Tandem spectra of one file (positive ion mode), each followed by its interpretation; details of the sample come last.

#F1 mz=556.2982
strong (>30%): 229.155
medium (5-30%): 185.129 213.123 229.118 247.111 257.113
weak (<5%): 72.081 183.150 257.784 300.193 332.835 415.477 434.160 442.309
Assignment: No formula scored well. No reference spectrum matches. Observed at 4.5 min.

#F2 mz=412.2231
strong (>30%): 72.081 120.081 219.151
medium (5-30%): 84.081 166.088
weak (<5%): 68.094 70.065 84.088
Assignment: By mass alone: 84.081 C5H10N+, 72.081 C4H10N+. No formula scored well. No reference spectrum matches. Observed at 5.0 min.

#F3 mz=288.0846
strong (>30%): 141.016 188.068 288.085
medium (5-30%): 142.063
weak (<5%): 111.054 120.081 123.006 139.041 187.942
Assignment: Likely N-succinyl-phenylalanine, O=C(O)CCC(=O)NC(Cc1ccccc1)C(=O)O (C13H15NO5, [M+Na]+). Observed at 4.2 min.
Structure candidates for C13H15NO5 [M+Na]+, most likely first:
- 0.79 N-succinyl-phenylalanine, O=C(O)CCC(=O)NC(Cc1ccccc1)C(=O)O
- 0.21 other
Peak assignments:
- 141.016: C4H6NaO4+
- 142.063: C8H9NNa+
- 188.068: C9H11NNaO2+
- 288.085: C13H15NNaO5+ (precursor)

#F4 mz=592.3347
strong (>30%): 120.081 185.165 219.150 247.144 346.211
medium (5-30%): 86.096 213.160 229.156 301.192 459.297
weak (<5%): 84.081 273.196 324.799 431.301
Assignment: Ion formula probably C29H46N5O8+. Observed at 4.4 min.
Structure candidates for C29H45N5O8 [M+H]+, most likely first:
- 0.06 CCC(C)C(NC(=O)C(NC(=O)C(N)Cc1ccccc1)C(C)C)C(=O)NC(CC(=O)O)C(=O)NC(C(=O)O)C(C)C (in silico)
- 0.05 CCC(C)C(NC(=O)C(N)C(C)C)C(=O)NC(C(=O)NC(Cc1ccccc1)C(=O)NC(CC(=O)O)C(=O)O)C(C)C (in silico)
- 0.03 CC(C)CC(N)C(=O)NC(C(=O)NC(Cc1ccccc1)C(=O)NC(C(=O)NC(CC(=O)O)C(=O)O)C(C)C)C(C)C (in silico)
- 0.86 other
Peak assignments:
- 86.096: C5H12N+
- 120.081: C8H10N+
- 185.165: C10H21N2O+
- 213.160: C11H21N2O2+
- 219.150: C13H19N2O+
- 247.144: C14H19N2O2+
- 346.211: C19H28N3O3+
- 459.297: C25H39N4O4+

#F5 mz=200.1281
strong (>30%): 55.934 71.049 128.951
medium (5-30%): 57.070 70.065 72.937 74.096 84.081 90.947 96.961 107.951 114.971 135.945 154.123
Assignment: C10H18NO3+; most likely C10H17NO3 as [M+H]+. No structure assigned. Some main peaks are unassigned, so the spectrum may be mixed. Observed at 5.1 min.

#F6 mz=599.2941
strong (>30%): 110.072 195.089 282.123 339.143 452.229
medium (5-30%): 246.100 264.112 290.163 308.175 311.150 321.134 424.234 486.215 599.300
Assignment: No formula scored well. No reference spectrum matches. Observed at 4.4 min.

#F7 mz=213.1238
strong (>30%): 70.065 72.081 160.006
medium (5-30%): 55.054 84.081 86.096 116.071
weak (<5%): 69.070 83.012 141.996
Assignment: C10H17N2O3+; most likely C10H16N2O3 as [M+H]+. No structure assigned. Observed at 4.1 min.
Structure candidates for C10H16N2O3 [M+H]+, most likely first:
- 0.36 Pro-Pro, O=C(O)C1CCCN1C(=O)C1CCCN1
- 0.64 other
Peak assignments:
- 55.054: C4H7+
- 70.065: C4H8N+
- 72.081: C4H10N+
- 84.081: C5H10N+
- 86.096: C5H12N+
- 116.071: C5H10NO2+ loss of C5H7NO

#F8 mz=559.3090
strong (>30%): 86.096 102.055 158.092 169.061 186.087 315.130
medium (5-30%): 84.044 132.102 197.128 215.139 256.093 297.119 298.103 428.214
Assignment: C24H43N6O9+; most likely C24H42N6O9 as [M+H]+. No structure assigned. Observed at 3.9 min.
Structure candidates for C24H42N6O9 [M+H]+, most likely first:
- 0.08 CCC(C)C(NC(=O)C(NC(=O)C(CCC(=O)O)NC(=O)CNC(=O)C(N)CCC(N)=O)C(C)CC)C(=O)O (in silico)
- 0.04 CC(C)CC(N)C(=O)NC(CC(N)=O)C(=O)NC(CCC(=O)O)C(=O)NC(C)C(=O)NC(CC(C)C)C(=O)O
- 0.88 other
Peak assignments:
- 84.044: C4H6NO+
- 86.096: C5H12N+
- 102.055: C4H8NO2+
- 132.102: C6H14NO2+
- 158.092: C6H12N3O2+
- 169.061: C7H9N2O3+
- 186.087: C7H12N3O3+
- 197.128: C10H17N2O2+
- 215.139: C10H19N2O3+
- 256.093: C10H14N3O5+
- 298.103: C12H16N3O6+
- 315.130: C12H19N4O6+
- 428.214: C18H30N5O7+

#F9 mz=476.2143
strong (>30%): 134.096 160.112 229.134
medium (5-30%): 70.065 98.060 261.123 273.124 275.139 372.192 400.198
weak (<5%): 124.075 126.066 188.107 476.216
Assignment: By mass alone: 160.112 C11H14N+, 134.096 C9H12N+, 98.060 C5H8NO+, 70.065 C4H8N+. No formula scored well. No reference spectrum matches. Observed at 4.2 min.

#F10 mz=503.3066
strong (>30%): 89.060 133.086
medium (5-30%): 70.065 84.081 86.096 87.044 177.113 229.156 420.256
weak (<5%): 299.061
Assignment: By mass alone: 133.086 C6H13O3+, 89.060 C4H9O2+, 87.044 C4H7O2+, 86.096 C5H12N+, 84.081 C5H10N+, 70.065 C4H8N+. No formula scored well. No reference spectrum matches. Observed at 4.0 min.

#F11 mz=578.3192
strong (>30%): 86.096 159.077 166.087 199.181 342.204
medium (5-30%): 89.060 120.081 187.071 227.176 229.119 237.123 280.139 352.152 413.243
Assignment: Ion formula probably C28H44N5O8+. Observed at 4.7 min.
Peak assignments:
- 86.096: C5H12N+
- 120.081: C8H10N+
- 159.077: C6H11N2O3+
- 166.087: C9H12NO2+
- 187.071: C7H11N2O4+
- 199.181: C11H23N2O+
- 227.176: C12H23N2O2+
- 229.119: C10H17N2O4+
- 237.123: C12H17N2O3+
- 280.139: C11H22NO7+
- 413.243: C24H33N2O4+

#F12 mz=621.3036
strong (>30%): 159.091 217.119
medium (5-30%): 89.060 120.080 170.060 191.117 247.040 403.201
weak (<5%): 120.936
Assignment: By mass alone: 159.091 C10H11N2+, 120.080 C8H10N+, 89.060 C4H9O2+. No formula scored well. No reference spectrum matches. Observed at 4.9 min.

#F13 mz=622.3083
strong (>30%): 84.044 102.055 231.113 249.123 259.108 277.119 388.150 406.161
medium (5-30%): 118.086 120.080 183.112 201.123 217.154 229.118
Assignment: Ion formula probably C29H44N5O10+. Observed at 4.3 min.
Structure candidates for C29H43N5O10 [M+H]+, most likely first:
- 0.14 CC(C)CC(NC(=O)C(Cc1ccccc1)NC(=O)C(N)CCC(=O)O)C(=O)NC(CC(=O)O)C(=O)NC(C(=O)O)C(C)C
- 0.04 CCC(C)C(NC(=O)C(Cc1ccccc1)NC(=O)C(N)CCC(=O)O)C(=O)NC(CC(=O)O)C(=O)NC(C(=O)O)C(C)C (in silico)
- 0.82 other
Peak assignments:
- 84.044: C4H6NO+
- 102.055: C4H8NO2+
- 118.086: C5H12NO2+
- 120.080: C8H10N+
- 183.112: C9H15N2O2+
- 201.123: C9H17N2O3+
- 217.154: C10H21N2O3+
- 229.118: C10H17N2O4+
- 231.113: C13H15N2O2+
- 249.123: C13H17N2O3+
- 259.108: C14H15N2O3+
- 277.119: C14H17N2O4+
- 388.150: C19H22N3O6+
- 406.161: C19H24N3O7+

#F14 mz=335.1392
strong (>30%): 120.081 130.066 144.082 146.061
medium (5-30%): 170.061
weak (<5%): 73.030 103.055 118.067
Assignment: Ion formula probably C20H19N2O3+. May be an in-source fragment. Observed at 4.7 min.

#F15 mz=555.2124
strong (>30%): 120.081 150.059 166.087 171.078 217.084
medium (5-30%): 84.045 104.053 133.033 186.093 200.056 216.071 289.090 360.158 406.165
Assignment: By mass alone: 84.045 C4H6NO+. No formula scored well. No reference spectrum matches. Observed at 4.2 min.

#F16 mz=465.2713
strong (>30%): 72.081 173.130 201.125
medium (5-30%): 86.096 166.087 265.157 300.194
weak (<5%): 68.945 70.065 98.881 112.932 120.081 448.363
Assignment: By mass alone: 86.096 C5H12N+, 72.081 C4H10N+. No formula scored well. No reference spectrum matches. Observed at 4.9 min.

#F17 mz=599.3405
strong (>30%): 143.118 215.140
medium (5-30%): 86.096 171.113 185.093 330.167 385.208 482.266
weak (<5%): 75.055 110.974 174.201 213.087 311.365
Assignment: By mass alone: 171.113 C8H15N2O2+, 143.118 C7H15N2O+, 86.096 C5H12N+. No formula scored well. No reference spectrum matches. Observed at 4.0 min.

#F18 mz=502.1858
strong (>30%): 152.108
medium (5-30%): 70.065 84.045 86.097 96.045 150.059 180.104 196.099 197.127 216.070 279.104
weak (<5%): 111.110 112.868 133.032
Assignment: By mass alone: 96.045 C5H6NO+, 86.097 C5H12N+, 84.045 C4H6NO+, 70.065 C4H8N+. No formula scored well. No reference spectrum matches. Observed at 4.3 min.

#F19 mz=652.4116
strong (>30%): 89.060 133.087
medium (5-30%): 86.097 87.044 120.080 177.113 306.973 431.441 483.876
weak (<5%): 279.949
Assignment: Likely HO-PEG14-OH, OCCOCCOCCOCCOCCOCCOCCOCCOCCOCCOCCOCCOCCOCCO (C28H58O15, [M+NH4]+). Likely class: Organooxygen compounds. Observed at 4.4 min.
Structure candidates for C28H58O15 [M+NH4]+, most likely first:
- 0.84 HO-PEG14-OH, OCCOCCOCCOCCOCCOCCOCCOCCOCCOCCOCCOCCOCCOCCO
- 0.16 other
Peak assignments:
- 87.044: C4H7O2+
- 89.060: C4H9O2+ (*CCOCCO)
- 133.087: C6H13O3+ (*CCOCCOCCO)
- 177.113: C8H17O4+ (*CCOCCOCCOCCO)

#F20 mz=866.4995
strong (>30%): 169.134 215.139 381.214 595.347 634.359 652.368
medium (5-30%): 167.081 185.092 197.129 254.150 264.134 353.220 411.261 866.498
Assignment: By mass alone: 169.134 C9H17N2O+, 167.081 C8H11N2O2+. No formula scored well. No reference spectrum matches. Observed at 4.6 min.

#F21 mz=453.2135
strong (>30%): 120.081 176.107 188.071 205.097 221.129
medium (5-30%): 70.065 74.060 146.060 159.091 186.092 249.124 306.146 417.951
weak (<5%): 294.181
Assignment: Likely CC(O)C(N)C(=O)NC(Cc1ccccc1)C(=O)NC(Cc1c[nH]c2ccccc12)C(=O)O or a close isomer (C24H28N4O5, [M+H]+). Likely class: Polypeptides. Observed at 4.8 min.
Structure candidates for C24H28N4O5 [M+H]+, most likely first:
- 0.73 CC(O)C(N)C(=O)NC(Cc1ccccc1)C(=O)NC(Cc1c[nH]c2ccccc12)C(=O)O
- 0.27 other
Peak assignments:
- 70.065: C4H8N+
- 74.060: C3H8NO+
- 120.081: C8H10N+
- 146.060: C9H8NO+
- 159.091: C10H11N2+
- 176.107: C11H14NO+
- 186.092: C12H12NO+
- 188.071: C11H10NO2+
- 205.097: C11H13N2O2+
- 221.129: C12H17N2O2+
- 249.124: C13H17N2O3+
- 294.181: C15H24N3O3+

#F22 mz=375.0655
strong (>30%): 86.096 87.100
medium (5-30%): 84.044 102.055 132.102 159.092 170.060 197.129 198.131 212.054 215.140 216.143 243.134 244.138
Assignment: By mass alone: 159.092 C10H11N2+, 132.102 C6H14NO2+, 102.055 C4H8NO2+, 86.096 C5H12N+, 84.044 C4H6NO+. No formula scored well. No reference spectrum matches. Observed at 4.1 min.

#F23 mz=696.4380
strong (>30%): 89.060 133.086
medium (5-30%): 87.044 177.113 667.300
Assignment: Likely HO-PEG15-OH, OCCOCCOCCOCCOCCOCCOCCOCCOCCOCCOCCOCCOCCOCCOCCO (C30H62O16, [M+NH4]+). Likely class: Organooxygen compounds. Observed at 4.6 min.
Structure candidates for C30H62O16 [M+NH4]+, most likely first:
- 0.89 HO-PEG15-OH, OCCOCCOCCOCCOCCOCCOCCOCCOCCOCCOCCOCCOCCOCCOCCO
- 0.11 other
Peak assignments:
- 87.044: C4H7O2+
- 89.060: C4H9O2+ (*CCOCCO)
- 133.086: C6H13O3+ (*CCOCCOCCO)
- 177.113: C8H17O4+ (*CCOCCOCCOCCO)

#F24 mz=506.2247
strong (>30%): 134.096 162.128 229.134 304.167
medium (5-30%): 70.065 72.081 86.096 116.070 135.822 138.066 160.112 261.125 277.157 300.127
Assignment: By mass alone: 162.128 C11H16N+, 160.112 C11H14N+, 138.066 C6H8N3O+, 134.096 C9H12N+, 116.070 C5H10NO2+, 86.096 C5H12N+, 72.081 C4H10N+, 70.065 C4H8N+. Formula candidates: C23H32N5O8+, score 0.08. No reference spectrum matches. Observed at 3.9 min.

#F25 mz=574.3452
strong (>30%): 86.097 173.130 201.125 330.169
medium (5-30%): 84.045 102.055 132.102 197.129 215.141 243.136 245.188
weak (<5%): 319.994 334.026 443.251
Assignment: C26H48N5O9+; most likely C26H47N5O9 as [M+H]+. No structure assigned. Observed at 5.0 min.

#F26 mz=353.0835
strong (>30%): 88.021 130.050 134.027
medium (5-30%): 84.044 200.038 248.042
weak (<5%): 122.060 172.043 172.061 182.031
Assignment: Ion formula probably C12H21N2O6S2+. Observed at 4.1 min.
Structure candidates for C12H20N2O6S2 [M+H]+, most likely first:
- 0.10 CSCSCC(NC(=O)CCC(NC(C)=O)C(=O)O)C(=O)O (in silico)
- 0.90 other
Peak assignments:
- 84.044: C4H6NO+
- 88.021: C3H6NS+
- 130.050: C5H8NO3+
- 134.027: C4H8NO2S+
- 200.038: C8H10NO3S+
- 248.042: C9H14NO3S2+

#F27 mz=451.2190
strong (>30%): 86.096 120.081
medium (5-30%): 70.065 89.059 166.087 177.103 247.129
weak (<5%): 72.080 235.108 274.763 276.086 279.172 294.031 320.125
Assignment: Ion formula probably C21H31N4O7+. Another ion of the same compound would help confirm this. Observed at 4.4 min.
Peak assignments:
- 70.065: C4H8N+
- 72.080: C4H10N+
- 86.096: C5H12N+
- 89.059: C4H9O2+
- 120.081: C8H10N+
- 166.087: C9H12NO2+
- 177.103: C10H13N2O+
- 235.108: C12H15N2O3+
- 247.129: C10H19N2O5+
- 276.086: C14H14NO5+

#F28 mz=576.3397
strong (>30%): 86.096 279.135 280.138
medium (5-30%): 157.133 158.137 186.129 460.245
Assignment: C29H46N5O7+; most likely C29H45N5O7 as [M+H]+. No structure assigned. A better scan would help confirm this. Observed at 4.8 min.
Peak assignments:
- 86.096: C5H12N+
- 157.133: C8H17N2O+
- 280.138: C11H22NO7+
- 460.245: C24H34N3O6+

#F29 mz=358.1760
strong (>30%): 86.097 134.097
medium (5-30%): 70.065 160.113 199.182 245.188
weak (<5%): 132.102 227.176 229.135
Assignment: By mass alone: 86.097 C5H12N+, 70.065 C4H8N+. No formula scored well. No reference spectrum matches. Observed at 4.8 min.

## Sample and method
Species: Amycolatopsis japonicum
Acquired on: Orbitrap ID-X
Preparation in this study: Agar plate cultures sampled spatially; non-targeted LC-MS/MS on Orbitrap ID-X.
Setting: agar plate
Genotype: EDDS gene deletion mutant
Dataset: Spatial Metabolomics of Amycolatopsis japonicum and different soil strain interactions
